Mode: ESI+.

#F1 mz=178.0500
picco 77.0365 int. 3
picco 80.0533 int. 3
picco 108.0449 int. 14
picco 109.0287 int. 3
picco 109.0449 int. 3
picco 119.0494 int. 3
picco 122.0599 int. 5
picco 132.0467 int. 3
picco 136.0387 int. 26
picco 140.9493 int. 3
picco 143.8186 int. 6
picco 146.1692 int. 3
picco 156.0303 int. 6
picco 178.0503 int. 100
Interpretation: [M+H-H2O]+ of C9H9NO4, probably N-Acetyl Mesalazine, CC(=O)Nc1ccc(O)c(C(=O)O)c1. This scan alone may not settle the call. (p = 0.86). RT = 120 s.
Ranked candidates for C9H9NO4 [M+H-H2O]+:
N-Acetyl Mesalazine, CC(=O)Nc1ccc(O)c(C(=O)O)c1: 0.86
none of these: 0.14
Peaks:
178.0503: C9H8NO3+ precursor
136.0387: C7H6NO2+ loss of C2H2O
122.0599: C7H8NO+ loss of C2O2
119.0494: C8H7O+ loss of CHNO2
109.0287: C6H5O2+ loss of C3H3NO
108.0449: C6H6NO+ loss of C3H2O2

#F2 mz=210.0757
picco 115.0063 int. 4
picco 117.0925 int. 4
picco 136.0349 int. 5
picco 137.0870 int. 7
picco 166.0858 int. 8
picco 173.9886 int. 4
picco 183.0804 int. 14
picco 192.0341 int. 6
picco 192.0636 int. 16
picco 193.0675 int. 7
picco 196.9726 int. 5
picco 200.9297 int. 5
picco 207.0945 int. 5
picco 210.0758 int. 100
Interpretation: Likely formula C10H11NO4 ([M+H]+, ion C10H12NO4+). RT = 151 s

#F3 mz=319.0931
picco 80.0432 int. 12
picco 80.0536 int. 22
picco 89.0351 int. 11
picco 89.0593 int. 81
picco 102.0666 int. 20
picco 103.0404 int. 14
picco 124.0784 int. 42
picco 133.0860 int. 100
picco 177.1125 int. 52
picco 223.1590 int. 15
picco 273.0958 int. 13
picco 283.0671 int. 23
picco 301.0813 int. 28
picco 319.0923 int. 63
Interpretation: Best ion formula, uncertain: C15H15N2O6+. This scan alone may not settle the call. RT = 180 s

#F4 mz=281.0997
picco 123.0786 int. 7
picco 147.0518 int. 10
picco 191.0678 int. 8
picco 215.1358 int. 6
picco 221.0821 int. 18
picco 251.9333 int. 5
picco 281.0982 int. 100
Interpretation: Best ion formula, uncertain: C12H18NaO6+. RT = 228 s

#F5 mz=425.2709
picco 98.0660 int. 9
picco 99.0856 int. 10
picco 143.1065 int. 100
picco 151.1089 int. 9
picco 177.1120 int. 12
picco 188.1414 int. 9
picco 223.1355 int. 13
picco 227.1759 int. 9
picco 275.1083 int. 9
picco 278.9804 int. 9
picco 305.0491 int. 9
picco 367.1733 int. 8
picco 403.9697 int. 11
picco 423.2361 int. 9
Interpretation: Best ion formula, uncertain: C27H37O4+. This scan alone may not settle the call. (p = 0.72). RT = 252 s.
Peaks:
143.1065: C8H15O2+

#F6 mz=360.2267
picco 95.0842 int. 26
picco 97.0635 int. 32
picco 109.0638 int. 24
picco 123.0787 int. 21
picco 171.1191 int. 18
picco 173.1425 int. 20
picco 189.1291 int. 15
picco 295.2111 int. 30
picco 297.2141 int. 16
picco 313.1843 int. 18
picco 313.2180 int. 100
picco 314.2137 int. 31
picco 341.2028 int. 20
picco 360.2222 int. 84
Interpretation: No confident match or formula. RT = 256 s

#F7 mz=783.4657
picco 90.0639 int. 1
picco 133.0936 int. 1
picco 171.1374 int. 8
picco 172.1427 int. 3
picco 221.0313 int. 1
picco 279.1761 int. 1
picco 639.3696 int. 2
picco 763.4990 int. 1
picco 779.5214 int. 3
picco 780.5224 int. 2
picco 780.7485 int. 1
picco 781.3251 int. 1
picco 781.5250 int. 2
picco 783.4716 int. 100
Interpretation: Best ion formula, uncertain: C36H72NaO16+. This ion alone may not settle the call. RT = 302 s

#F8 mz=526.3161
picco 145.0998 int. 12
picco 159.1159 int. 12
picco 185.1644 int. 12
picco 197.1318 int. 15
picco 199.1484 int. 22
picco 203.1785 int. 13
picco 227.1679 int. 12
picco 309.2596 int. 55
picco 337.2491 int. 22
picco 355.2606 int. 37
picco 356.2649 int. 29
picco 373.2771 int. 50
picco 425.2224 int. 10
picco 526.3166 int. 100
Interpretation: Best ion formula, uncertain: C31H44NO6+. This scan alone may not settle the call. RT = 315 s

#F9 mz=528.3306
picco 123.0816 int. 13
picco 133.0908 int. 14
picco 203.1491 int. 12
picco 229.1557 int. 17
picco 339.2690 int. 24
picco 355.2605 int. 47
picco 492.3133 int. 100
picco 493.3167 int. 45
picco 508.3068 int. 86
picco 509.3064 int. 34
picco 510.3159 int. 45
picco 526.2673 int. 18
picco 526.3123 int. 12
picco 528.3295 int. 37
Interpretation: Ion formula C31H46NO6+; adduct and structure open. This scan alone may not settle the call. RT = 332 s

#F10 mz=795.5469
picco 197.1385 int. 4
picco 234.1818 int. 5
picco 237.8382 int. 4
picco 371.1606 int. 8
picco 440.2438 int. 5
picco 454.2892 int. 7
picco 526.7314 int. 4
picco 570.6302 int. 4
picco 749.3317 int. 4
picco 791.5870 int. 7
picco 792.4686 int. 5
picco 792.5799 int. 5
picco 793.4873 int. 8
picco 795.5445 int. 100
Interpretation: Best ion formula, uncertain: C39H80NaO14+. This ion alone may not settle the call. RT = 347 s

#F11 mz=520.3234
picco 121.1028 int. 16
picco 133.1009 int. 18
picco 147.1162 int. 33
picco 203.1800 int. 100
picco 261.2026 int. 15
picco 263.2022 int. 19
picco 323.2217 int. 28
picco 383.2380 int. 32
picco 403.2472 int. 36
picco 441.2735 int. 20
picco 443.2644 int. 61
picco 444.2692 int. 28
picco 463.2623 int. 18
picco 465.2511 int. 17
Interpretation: Small ions: 147.1162 C11H15+, 133.1009 C10H13+. RT = 350 s

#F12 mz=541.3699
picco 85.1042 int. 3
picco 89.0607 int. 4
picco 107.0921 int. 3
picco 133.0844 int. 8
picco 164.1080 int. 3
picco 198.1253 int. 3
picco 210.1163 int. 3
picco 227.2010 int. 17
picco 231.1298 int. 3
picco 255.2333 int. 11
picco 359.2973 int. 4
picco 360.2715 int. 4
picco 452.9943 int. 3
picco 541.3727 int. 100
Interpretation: Best ion formula, uncertain: C30H53O8+. This scan alone may not settle the call. RT = 404 s

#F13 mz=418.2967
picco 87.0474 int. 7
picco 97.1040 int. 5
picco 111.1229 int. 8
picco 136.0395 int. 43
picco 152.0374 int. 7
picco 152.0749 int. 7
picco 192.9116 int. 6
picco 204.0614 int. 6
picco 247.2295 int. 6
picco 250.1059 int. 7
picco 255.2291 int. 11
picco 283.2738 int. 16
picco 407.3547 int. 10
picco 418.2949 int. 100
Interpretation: Best ion formula, uncertain: C25H40NO4+. This scan alone may not settle the call. RT = 451 s

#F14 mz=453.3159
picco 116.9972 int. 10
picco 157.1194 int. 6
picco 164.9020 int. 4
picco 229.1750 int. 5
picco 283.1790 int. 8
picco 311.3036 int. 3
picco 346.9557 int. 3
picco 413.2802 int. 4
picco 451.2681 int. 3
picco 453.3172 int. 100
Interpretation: Best ion formula, uncertain: C24H46NaO6+. This scan alone may not settle the call. RT = 482 s

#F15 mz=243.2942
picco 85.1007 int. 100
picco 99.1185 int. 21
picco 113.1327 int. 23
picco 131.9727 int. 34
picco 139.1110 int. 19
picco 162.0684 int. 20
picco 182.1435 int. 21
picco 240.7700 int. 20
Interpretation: Unassigned. RT = 512 s

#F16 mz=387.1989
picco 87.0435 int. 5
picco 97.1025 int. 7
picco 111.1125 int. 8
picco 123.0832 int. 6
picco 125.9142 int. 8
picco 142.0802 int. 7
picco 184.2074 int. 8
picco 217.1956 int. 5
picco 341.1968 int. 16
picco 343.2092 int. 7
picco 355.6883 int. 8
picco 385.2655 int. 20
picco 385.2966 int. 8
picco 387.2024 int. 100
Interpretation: Mass differences fit CO2 to 343.2092. Small ions: 87.0435 C4H7O2+. RT = 525 s

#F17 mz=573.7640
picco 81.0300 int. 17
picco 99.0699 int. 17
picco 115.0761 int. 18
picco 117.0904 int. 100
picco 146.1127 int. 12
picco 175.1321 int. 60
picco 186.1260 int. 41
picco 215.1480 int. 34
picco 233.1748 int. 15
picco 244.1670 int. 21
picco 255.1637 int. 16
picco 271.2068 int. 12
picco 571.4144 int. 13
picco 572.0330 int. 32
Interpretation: Not annotated. RT = 541 s

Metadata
Organism or sample type: Homo sapiens
Instrument: maXis impact HD
Sample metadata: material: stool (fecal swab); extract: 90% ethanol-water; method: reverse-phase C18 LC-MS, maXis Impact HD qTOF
Title: American Gut Phase 1 - Metabolomics
Accession: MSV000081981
